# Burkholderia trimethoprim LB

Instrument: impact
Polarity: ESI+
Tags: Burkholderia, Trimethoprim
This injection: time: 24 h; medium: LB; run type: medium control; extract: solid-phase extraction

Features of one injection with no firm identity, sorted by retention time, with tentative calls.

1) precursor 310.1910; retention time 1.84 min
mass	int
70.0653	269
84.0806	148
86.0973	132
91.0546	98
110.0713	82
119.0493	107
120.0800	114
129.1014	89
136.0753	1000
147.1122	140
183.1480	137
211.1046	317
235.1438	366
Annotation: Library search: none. No formula scored well. By mass alone: 147.1122 C6H15N2O2+, 136.0753 C8H10NO+, 91.0546 C7H7+, 84.0806 C5H10N+, 70.0653 C4H8N+. Often a marker: 136.0753 (tyrosine immonium), 70.0653 (proline immonium); isomers are possible.

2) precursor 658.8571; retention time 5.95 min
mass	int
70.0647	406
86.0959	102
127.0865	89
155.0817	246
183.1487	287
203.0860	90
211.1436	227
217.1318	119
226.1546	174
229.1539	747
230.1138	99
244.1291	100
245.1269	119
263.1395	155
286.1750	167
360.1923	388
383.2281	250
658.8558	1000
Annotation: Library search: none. No formula scored well. By mass alone: 127.0865 C6H11N2O+, 86.0959 C5H12N+, 70.0647 C4H8N+. Often a marker: 70.0647 (proline immonium); isomers are possible.

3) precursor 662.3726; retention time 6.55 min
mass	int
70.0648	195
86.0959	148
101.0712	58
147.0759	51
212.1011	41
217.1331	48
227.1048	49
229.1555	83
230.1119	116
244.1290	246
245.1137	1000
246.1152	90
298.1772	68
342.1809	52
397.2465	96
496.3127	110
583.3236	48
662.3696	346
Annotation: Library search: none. No formula scored well. By mass alone: 147.0759 C5H11N2O3+, 101.0712 C4H9N2O+, 86.0959 C5H12N+, 70.0648 C4H8N+. Often a marker: 70.0648 (proline immonium); isomers are possible.

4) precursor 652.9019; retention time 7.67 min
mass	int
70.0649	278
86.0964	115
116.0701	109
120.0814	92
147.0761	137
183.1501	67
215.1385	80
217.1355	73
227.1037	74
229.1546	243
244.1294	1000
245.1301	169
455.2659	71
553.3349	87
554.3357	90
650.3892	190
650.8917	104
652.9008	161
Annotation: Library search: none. No formula scored well. By mass alone: 147.0761 C5H11N2O3+, 116.0701 C5H10NO2+, 86.0964 C5H12N+, 70.0649 C4H8N+. Often a marker: 70.0649 (proline immonium); isomers are possible.
